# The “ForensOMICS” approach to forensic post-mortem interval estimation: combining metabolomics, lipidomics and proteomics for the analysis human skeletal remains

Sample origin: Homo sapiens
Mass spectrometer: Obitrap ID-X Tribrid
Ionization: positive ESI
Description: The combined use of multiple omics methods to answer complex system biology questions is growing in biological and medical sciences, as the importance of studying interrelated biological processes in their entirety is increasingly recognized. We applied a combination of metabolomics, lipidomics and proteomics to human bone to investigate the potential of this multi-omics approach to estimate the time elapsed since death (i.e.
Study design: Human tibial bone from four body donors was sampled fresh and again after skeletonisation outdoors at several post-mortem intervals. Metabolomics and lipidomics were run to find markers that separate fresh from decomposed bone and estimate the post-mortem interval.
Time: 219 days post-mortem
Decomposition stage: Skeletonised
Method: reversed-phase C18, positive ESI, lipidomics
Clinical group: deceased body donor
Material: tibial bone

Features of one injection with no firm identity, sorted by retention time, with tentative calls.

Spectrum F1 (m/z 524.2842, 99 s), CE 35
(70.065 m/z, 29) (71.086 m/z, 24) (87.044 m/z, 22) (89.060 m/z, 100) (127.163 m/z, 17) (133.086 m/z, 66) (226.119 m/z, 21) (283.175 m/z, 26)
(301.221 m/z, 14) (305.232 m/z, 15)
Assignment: Tentative composition C22H47KNO10+. Another ion of the same compound would help confirm this. Estimated probability 0.66.
Peak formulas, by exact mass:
- m/z 70.065 C4H8N+
- m/z 71.086 C5H11+
- m/z 87.044 C4H7O2+
- m/z 89.060 C4H9O2+
- m/z 226.119 C12H18O4+•
- m/z 283.175 C12H27O7+
- m/z 305.232 C16H33O5+

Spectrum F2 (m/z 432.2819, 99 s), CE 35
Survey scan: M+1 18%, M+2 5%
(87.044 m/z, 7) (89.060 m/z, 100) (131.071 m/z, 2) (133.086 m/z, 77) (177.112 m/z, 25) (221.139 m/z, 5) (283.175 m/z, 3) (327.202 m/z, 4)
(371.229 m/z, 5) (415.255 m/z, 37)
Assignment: Tentatively Nonaethylene glycol, OCCOCCOCCOCCOCCOCCOCCOCCOCCO (C18H38O10, [M+NH4]+). Class: Organooxygen compounds. Estimated probability 0.61.
Candidates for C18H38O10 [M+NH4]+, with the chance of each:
- Nonaethylene glycol, OCCOCCOCCOCCOCCOCCOCCOCCOCCO 0.61
- not listed 0.39
Peak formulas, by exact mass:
- m/z 87.044 C4H7O2+
- m/z 89.060 C4H9O2+
- m/z 177.112 C8H17O4+
- m/z 221.139 C10H21O5+
- m/z 371.229 C16H35O9+ (C2H7NO lost)
- m/z 415.255 C18H39O10+ (NH3 lost)

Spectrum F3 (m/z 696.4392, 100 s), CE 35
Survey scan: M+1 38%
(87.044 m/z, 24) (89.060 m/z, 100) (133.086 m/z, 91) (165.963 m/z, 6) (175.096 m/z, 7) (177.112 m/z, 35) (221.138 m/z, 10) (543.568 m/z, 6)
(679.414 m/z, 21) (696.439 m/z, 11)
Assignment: Likely HO-PEG15-OH, OCCOCCOCCOCCOCCOCCOCCOCCOCCOCCOCCOCCOCCOCCOCCO (C30H62O16, [M+NH4]+). Class: Organooxygen compounds. Estimated probability 0.86.
Candidates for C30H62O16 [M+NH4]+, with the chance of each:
- HO-PEG15-OH, OCCOCCOCCOCCOCCOCCOCCOCCOCCOCCOCCOCCOCCOCCOCCO 0.86
- not listed 0.14
Peak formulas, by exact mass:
- m/z 87.044 C4H7O2+
- m/z 89.060 C4H9O2+ from *CCOCCO
- m/z 165.963 C2NO8+
- m/z 175.096 C8H15O4+
- m/z 177.112 C8H17O4+ from *CCOCCOCCOCCO
- m/z 221.138 C10H21O5+ from *CCOCCOCCOCCOCCO
- m/z 679.414 C30H63O16+ (NH3 lost)
- m/z 696.439 C30H66NO16+ (precursor)

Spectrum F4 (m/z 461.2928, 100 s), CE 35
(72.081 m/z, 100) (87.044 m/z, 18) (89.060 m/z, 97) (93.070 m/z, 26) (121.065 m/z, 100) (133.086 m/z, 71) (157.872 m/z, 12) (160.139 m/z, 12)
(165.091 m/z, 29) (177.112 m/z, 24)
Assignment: Small ions: 121.065 C8H9O+, 93.070 C7H9+, 89.060 C4H9O2+, 87.044 C4H7O2+, 72.081 C4H10N+. Formula: undetermined. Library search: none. The spectrum may be mixed.

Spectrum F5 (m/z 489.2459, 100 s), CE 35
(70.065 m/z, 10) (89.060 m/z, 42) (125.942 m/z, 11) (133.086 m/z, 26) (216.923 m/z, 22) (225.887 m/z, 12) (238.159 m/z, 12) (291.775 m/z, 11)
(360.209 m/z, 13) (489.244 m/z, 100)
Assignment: Small ions: 89.060 C4H9O2+, 70.065 C4H8N+. Formula: undetermined. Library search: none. The spectrum may be mixed.

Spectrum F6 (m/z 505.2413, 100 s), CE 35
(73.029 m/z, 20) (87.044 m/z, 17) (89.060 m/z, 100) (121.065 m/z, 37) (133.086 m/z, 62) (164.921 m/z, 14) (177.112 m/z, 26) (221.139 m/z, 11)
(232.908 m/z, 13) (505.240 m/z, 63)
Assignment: Small ions: 121.065 C8H9O+, 89.060 C4H9O2+, 87.044 C4H7O2+, 73.029 C3H5O2+. Ranked ion formulas (unconfirmed): C25H38NaO9+ (score 0.32, explains 77%). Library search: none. The spectrum may be mixed.

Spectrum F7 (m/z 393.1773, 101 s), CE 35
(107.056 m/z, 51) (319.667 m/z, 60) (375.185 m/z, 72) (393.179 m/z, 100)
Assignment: Tentative composition C18H25N4O6+. This scan alone may not settle the call.

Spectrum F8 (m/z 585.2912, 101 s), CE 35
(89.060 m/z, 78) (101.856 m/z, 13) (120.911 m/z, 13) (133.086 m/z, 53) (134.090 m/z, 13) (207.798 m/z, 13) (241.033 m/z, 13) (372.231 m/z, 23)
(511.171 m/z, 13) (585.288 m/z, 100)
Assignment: Tentative composition C24H50KO13+. This scan alone may not settle the call.

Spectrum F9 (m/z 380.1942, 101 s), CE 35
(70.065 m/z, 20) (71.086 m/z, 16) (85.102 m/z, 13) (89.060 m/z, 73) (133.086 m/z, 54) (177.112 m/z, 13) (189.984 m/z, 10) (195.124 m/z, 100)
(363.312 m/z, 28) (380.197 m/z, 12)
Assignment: Small ions: 89.060 C4H9O2+, 85.102 C6H13+, 71.086 C5H11+, 70.065 C4H8N+. Formula: undetermined. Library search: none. The spectrum may be mixed.

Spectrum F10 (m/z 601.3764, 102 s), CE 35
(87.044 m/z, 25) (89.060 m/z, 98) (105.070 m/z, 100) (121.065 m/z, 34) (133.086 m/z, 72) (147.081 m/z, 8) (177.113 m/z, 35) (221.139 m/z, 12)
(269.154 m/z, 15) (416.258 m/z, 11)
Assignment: Reads as multiply charged ion. Another ion of the same compound would help confirm this. Estimated probability 0.90. The spectrum may be mixed.

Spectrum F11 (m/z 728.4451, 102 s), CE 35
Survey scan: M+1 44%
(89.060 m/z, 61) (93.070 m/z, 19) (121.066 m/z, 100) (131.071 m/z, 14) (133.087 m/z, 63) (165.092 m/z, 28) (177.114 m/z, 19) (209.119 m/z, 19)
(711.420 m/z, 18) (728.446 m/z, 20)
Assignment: Small ions: 93.070 C7H9+, 89.060 C4H9O2+. Formula: undetermined. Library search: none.

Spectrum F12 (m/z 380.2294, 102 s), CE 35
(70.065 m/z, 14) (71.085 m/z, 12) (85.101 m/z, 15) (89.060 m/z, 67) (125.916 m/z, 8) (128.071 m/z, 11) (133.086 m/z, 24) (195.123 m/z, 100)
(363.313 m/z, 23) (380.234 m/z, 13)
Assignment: Small ions: 128.071 C6H10NO2+, 89.060 C4H9O2+, 85.101 C6H13+, 71.085 C5H11+, 70.065 C4H8N+. Ranked ion formulas (unconfirmed): C17H34NO8+ (score 0.44, explains 74%). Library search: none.

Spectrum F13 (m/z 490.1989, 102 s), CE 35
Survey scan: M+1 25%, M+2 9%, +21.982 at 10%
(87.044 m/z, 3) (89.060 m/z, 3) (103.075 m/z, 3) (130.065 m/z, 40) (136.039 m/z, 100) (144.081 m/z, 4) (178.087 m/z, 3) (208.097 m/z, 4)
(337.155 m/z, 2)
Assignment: Small ions: 130.065 C9H8N+. Ranked ion formulas (unconfirmed): C27H28N3O6+ (score 0.44, explains 91%). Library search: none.

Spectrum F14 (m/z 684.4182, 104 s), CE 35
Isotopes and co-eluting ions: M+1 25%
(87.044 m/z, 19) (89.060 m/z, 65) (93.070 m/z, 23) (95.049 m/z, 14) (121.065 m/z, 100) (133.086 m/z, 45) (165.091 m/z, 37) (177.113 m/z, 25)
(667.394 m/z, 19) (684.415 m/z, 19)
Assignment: Tentatively OCCOCCOCCOCCOCCOCCOCCOCCOCCOCCOCCOCCOCCOc1ccccc1 (C32H58O14, [M+NH4]+). Class: Phenol ethers. Estimated probability 0.59.
Candidates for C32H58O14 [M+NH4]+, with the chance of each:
- OCCOCCOCCOCCOCCOCCOCCOCCOCCOCCOCCOCCOCCOc1ccccc1 0.59
- not listed 0.41
Peak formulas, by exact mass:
- m/z 87.044 C4H7O2+
- m/z 89.060 C4H9O2+
- m/z 93.070 C7H9+
- m/z 95.049 C6H7O+
- m/z 121.065 C8H9O+
- m/z 165.091 C10H13O2+
- m/z 177.113 C8H17O4+
- m/z 684.415 C32H62NO14+ (precursor)

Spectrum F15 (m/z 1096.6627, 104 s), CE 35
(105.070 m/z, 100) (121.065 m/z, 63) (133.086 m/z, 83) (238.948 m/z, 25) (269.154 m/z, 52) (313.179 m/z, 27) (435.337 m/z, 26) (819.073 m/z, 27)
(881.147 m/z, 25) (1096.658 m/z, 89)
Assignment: Small ions: 121.065 C8H9O+, 105.070 C8H9+. Formula: undetermined. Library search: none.

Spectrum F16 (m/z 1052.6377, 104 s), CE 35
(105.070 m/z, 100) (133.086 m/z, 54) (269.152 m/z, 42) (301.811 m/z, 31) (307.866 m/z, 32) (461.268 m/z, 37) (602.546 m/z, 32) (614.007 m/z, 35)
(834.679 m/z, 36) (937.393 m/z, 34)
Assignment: Small ions: 105.070 C8H9+. Formula: undetermined. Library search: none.

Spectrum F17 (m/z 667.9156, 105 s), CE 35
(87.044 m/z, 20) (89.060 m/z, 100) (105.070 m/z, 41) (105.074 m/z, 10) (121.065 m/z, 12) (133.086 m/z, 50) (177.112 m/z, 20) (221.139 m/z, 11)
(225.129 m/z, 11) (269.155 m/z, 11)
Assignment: Small ions: 121.065 C8H9O+, 105.070 C8H9+, 89.060 C4H9O2+, 87.044 C4H7O2+. Formula: undetermined. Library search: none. The spectrum may be mixed.

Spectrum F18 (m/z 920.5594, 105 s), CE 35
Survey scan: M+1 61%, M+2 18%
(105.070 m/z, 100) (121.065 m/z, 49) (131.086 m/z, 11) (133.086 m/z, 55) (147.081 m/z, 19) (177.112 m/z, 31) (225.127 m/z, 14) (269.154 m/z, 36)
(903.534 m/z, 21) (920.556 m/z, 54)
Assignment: Tentative composition C46H82NO17+. Estimated probability 0.66.
Peak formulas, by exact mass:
- m/z 105.070 C8H9+
- m/z 121.065 C8H9O+
- m/z 131.086 C10H11+
- m/z 147.081 C10H11O+
- m/z 177.112 C8H17O4+
- m/z 225.127 C16H17O+
- m/z 269.154 C18H21O2+
- m/z 903.534 C46H79O17+ (NH3 lost)
- m/z 920.556 C46H82NO17+ (precursor)

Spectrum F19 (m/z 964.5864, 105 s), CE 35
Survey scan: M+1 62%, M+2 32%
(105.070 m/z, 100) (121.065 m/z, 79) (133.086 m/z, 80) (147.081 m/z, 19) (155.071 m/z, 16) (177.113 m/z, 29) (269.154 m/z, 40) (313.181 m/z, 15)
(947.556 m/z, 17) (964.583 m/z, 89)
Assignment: Small ions: 155.071 C8H11O3+, 121.065 C8H9O+, 105.070 C8H9+. Formula: undetermined. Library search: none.

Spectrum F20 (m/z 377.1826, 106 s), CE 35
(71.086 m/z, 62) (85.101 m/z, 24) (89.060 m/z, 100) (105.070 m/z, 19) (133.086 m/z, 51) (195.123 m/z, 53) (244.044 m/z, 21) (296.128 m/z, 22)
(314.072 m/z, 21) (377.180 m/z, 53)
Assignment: Small ions: 105.070 C8H9+, 89.060 C4H9O2+, 85.101 C6H13+, 71.086 C5H11+. Formula: undetermined. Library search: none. The spectrum may be mixed.

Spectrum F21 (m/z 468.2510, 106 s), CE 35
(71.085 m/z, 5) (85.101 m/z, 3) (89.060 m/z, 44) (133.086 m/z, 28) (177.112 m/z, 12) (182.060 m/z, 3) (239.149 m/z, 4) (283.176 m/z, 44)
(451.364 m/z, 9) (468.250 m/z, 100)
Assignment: Small ions: 89.060 C4H9O2+, 85.101 C6H13+, 71.085 C5H11+. Formula: undetermined. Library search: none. The spectrum may be mixed.

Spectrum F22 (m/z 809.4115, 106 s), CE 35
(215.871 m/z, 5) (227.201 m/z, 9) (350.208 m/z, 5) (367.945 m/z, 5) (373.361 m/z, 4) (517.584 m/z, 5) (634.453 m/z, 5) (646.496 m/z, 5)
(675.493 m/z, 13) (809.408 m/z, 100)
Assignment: Tentative composition C40H66KO14+. Another ion of the same compound would help confirm this.

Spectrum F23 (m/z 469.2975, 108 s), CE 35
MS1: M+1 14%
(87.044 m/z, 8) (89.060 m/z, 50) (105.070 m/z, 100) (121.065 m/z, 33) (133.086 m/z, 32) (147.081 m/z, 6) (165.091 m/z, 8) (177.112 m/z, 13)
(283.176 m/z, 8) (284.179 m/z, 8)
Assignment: Small ions: 165.091 C10H13O2+, 121.065 C8H9O+, 105.070 C8H9+, 89.060 C4H9O2+, 87.044 C4H7O2+. Formula: undetermined. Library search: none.

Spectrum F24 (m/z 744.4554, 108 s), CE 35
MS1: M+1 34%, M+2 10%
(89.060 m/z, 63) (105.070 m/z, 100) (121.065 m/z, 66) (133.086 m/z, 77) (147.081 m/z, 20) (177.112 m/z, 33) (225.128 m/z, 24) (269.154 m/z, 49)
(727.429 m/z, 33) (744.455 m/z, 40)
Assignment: Likely formula C38H62O13 ([M+NH4]+, ion C38H66NO13+). Estimated probability 0.89.
Peak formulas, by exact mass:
- m/z 89.060 C4H9O2+
- m/z 105.070 C8H9+
- m/z 121.065 C8H9O+
- m/z 147.081 C10H11O+
- m/z 177.112 C8H17O4+
- m/z 225.128 C16H17O+
- m/z 269.154 C18H21O2+
- m/z 727.429 C38H63O13+ (NH3 lost)
- m/z 744.455 C38H66NO13+ (precursor)

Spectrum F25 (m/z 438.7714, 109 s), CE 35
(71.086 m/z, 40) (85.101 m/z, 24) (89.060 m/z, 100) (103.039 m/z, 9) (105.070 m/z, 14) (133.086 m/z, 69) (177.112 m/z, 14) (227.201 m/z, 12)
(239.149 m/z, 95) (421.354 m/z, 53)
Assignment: Small ions: 105.070 C8H9+, 103.039 C4H7O3+, 89.060 C4H9O2+, 85.101 C6H13+, 71.086 C5H11+. Formula: undetermined. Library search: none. The spectrum may be mixed.

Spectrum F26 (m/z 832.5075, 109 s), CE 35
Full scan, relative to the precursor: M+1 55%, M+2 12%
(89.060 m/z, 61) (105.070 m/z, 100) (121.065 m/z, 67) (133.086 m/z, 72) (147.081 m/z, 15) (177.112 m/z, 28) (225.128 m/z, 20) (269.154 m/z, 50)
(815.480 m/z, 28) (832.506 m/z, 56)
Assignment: Likely formula C42H70O15 ([M+NH4]+, ion C42H74NO15+). Estimated probability 0.82.
Peak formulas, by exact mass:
- m/z 89.060 C4H9O2+
- m/z 105.070 C8H9+
- m/z 121.065 C8H9O+
- m/z 147.081 C10H11O+
- m/z 177.112 C8H17O4+
- m/z 225.128 C16H17O+
- m/z 269.154 C18H21O2+
- m/z 815.480 C42H71O15+ (NH3 lost)
- m/z 832.506 C42H74NO15+ (precursor)

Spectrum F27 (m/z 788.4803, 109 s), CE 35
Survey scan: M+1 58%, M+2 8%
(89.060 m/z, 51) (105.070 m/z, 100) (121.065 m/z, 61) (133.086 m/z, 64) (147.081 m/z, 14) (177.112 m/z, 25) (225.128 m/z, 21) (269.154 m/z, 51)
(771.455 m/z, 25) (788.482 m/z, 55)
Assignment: Likely formula C40H66O14 ([M+NH4]+, ion C40H70NO14+). Estimated probability 0.78.
Peak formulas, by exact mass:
- m/z 89.060 C4H9O2+
- m/z 105.070 C8H9+
- m/z 121.065 C8H9O+
- m/z 147.081 C10H11O+
- m/z 177.112 C8H17O4+
- m/z 225.128 C16H17O+
- m/z 269.154 C18H21O2+
- m/z 771.455 C40H67O14+ (NH3 lost)
- m/z 788.482 C40H70NO14+ (precursor)

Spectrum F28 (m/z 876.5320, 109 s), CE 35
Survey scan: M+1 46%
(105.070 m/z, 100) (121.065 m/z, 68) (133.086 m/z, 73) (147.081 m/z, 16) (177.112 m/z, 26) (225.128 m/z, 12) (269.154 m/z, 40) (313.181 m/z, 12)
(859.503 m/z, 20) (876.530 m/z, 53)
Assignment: Tentative composition C44H78NO16+. Estimated probability 0.71.
Candidates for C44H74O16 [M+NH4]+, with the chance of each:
- OCCOCCOCCOCCOCCOCCOCCOCCOCCOCCOCCOCCOCCOCCOCCOc1ccc(CCc2ccccc2)cc1 (in silico) 0.06
- CC(c1ccccc1)c1ccc(OCCOCCOCCOCCOCCOCCOCCOCCOCCOCCOCCOCCOCCOCCOCCO)cc1 (in silico) 0.04
- not listed 0.90
Peak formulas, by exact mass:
- m/z 105.070 C8H9+
- m/z 121.065 C8H9O+
- m/z 147.081 C10H11O+
- m/z 177.112 C8H17O4+
- m/z 225.128 C16H17O+
- m/z 269.154 C18H21O2+
- m/z 313.181 C20H25O3+
- m/z 859.503 C44H75O16+ (NH3 lost)
- m/z 876.530 C44H78NO16+ (precursor)

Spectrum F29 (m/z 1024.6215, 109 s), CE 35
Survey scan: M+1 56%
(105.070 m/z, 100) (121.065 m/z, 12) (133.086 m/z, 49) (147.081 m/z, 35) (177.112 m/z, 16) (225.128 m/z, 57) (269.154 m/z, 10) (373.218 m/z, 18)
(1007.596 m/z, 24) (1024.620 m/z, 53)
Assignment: Losses from the precursor: NH3 to 1007.596. Small ions: 121.065 C8H9O+, 105.070 C8H9+. Formula: undetermined. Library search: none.

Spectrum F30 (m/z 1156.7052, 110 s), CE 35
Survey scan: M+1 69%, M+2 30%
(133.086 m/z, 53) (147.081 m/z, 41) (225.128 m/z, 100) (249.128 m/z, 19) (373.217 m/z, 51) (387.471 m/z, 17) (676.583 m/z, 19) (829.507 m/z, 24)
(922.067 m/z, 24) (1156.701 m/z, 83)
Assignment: Formula: undetermined. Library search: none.

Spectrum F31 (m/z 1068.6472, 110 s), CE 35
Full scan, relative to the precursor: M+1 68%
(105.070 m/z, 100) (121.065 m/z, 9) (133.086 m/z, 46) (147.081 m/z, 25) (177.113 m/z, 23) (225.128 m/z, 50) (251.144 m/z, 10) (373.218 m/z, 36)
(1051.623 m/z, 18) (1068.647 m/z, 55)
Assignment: Small ions: 121.065 C8H9O+, 105.070 C8H9+. Formula: undetermined. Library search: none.

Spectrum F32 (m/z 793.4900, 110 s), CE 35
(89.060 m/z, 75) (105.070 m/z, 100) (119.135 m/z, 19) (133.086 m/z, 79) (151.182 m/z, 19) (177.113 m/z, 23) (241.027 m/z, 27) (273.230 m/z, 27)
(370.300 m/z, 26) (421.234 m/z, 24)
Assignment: Small ions: 105.070 C8H9+, 89.060 C4H9O2+. Formula: undetermined. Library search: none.

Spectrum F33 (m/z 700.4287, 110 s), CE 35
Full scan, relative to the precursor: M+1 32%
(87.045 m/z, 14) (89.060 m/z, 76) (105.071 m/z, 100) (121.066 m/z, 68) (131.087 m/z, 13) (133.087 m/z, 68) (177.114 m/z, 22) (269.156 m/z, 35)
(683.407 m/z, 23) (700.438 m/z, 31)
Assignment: Small ions: 89.060 C4H9O2+. Formula: undetermined. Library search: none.

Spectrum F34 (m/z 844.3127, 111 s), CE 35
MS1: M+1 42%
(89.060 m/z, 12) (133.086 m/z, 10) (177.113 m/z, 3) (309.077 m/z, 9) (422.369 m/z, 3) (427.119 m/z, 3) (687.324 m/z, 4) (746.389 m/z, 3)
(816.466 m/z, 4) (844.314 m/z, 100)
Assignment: Small ions: 89.060 C4H9O2+. Formula: undetermined. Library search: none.
